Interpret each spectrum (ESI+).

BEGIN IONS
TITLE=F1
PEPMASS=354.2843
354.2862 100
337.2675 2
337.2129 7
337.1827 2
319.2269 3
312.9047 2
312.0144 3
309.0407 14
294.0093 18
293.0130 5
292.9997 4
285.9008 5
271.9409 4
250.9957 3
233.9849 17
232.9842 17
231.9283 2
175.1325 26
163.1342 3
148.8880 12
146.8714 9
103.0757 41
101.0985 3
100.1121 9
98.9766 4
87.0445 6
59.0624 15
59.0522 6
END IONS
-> Best ion formula, uncertain: C17H40NO6+. Observed at 1112 s.

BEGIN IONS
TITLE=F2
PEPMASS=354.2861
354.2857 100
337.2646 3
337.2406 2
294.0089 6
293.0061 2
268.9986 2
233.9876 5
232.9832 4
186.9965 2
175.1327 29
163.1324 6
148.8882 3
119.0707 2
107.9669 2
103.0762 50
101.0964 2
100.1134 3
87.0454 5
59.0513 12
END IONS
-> Fragments with one fitting formula: 163.1324 C8H19O3+, 103.0762 C5H11O2+. Observed at 997 s.

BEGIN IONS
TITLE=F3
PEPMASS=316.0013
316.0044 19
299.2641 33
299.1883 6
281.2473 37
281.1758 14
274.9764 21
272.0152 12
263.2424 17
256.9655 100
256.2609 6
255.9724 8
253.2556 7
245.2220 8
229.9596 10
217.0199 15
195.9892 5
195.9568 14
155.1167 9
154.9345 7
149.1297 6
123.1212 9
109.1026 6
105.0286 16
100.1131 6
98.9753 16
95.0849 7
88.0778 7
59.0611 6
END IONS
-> Fragments with one fitting formula: 100.1131 C6H14N+, 95.0849 C7H11+, 59.0611 C2H7N2+. Observed at 973 s.

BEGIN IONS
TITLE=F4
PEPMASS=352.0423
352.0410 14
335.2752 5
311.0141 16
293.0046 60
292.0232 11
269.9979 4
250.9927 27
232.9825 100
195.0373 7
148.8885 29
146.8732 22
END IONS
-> Candidate ion formulas, none certain: C14H14N3O4S2+, score 0.47. Mass differences fit C2H4O2 to 292.0232. Observed at 974 s.

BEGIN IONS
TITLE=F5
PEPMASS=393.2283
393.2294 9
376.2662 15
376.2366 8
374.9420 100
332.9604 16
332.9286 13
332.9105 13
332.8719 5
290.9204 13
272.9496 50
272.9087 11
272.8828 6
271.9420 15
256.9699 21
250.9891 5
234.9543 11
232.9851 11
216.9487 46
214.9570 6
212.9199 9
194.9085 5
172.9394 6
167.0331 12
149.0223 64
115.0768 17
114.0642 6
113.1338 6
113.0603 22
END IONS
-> Best ion formula, uncertain: C22H33O6+. Much of the strong signal is not assigned to this ion. Observed at 1114 s.

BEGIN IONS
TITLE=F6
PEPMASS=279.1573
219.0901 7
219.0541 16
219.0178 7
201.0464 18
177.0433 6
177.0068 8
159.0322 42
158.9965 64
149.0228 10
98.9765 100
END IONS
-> Likely calcium adduct ion: CaC10H27N2O4+. Estimated probability 0.73. Observed at 1114 s.

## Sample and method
Organism: Homo sapiens
Sample metadata: strain: HepG2; material: cultured liver cells; method: positive mode QTOF
Data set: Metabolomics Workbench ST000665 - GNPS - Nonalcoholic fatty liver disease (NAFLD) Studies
